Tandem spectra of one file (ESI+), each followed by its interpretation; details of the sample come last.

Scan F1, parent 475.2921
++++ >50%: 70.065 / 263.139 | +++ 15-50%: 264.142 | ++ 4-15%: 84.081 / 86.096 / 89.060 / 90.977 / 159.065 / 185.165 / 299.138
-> Low-mass fragments fit 159.065 C7H11O4+, 89.060 C4H9O2+, 86.096 C5H12N+, 84.081 C5H10N+, 70.065 C4H8N+. Retention time: 180 s.

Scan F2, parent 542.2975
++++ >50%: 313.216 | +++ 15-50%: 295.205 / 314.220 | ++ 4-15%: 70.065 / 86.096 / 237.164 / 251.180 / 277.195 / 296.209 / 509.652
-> Low-mass fragments fit 86.096 C5H12N+, 70.065 C4H8N+. Retention time: 184 s.

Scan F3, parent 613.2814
++++ >50%: 126.022 [C2H8NO3S+] / 337.252 / 462.267 | +++ 15-50%: 208.064 [C7H14NO4S+] / 209.132 / 227.143 [C16H19O+] / 319.242 / 338.256 / 463.270 / 480.277
-> Tentatively 3-Sulfocholyltaurine, CC(CCC(=O)NCCS(=O)(=O)O)C1CCC2C3C(O)CC4CC(OS(=O)(=O)O)CCC4(C)C3CC(O)C12C or a related isomer (C26H45NO10S2, [M+NH4]+). Class: Steroids and steroid derivatives. Retention time: 208 s.
Candidates for C26H45NO10S2 [M+NH4]+, with the chance of each: 3-Sulfocholyltaurine, CC(CCC(=O)NCCS(=O)(=O)O)C1CCC2C3C(O)CC4CC(OS(=O)(=O)O)CCC4(C)C3CC(O)C12C 0.28; CC(CCC(=O)NCCS(=O)(=O)O)C1CCC2C3C(OS(=O)(=O)O)CC4CC(O)CCC4(C)C3CC(O)C12C 0.14; CC(CCC(=O)NCCS(=O)(=O)O)C1CCC2C3C(O)CC4CC(O)CCC4(C)C3CC(OS(=O)(=O)O)C12C (in silico) 0.03; not listed 0.55

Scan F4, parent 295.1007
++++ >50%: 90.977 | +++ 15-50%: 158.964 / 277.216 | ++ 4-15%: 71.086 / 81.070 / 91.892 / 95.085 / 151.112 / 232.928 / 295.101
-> Low-mass fragments fit 151.112 C10H15O+, 95.085 C7H11+, 81.070 C6H9+, 71.086 C5H11+. Retention time: 244 s.

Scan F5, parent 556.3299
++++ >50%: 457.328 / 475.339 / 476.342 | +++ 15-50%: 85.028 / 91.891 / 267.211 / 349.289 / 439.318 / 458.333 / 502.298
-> Ion formula probably C29H50NO7S+. This spectrum alone may not be enough to confirm it. Retention time: 246 s.

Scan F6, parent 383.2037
++++ >50%: 383.203 [precursor] | +++ 15-50%: 157.101 [C12H13+] | ++ 4-15%: 90.977 / 145.101 [C11H13+] / 267.121 [C18H19S+ loss of C6H12O2] / 344.007
-> Ion formula probably C24H31O2S+. Retention time: 345 s.
Candidates for C24H30O2S [M+H]+, with the chance of each: Sumarotene, CC(=Cc1ccc(S(C)(=O)=O)cc1)c1ccc2c(c1)C(C)(C)CCC2(C)C 0.39; CC12CCC3C(CC=C4CC(O)CCC43C)C1CC(=Cc1cccs1)C2=O 0.04; not listed 0.57

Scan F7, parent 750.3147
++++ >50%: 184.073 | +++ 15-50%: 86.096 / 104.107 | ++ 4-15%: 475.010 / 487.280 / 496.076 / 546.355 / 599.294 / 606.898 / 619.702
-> Low-mass fragments fit 104.107 C5H14NO+, 86.096 C5H12N+. Retention time: 350 s.

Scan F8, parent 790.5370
++++ >50%: 184.073 | +++ 15-50%: 120.966 / 164.008 [C2H8NNaO4P+] | ++ 4-15%: 57.070 [C4H9+] / 71.086 [C5H11+] / 86.096 [C5H12N+] / 185.077 / 220.908 / 246.941 / 564.946
-> Ion formula probably C43H78NNaO8P+. This ion alone may not settle the call. Retention time: 354 s.

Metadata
Organism or sample type: Mus sp.
Mass spectrometer: Q Exactive
Material: small intestine lumen contents
Title: Mice GI lumen contents
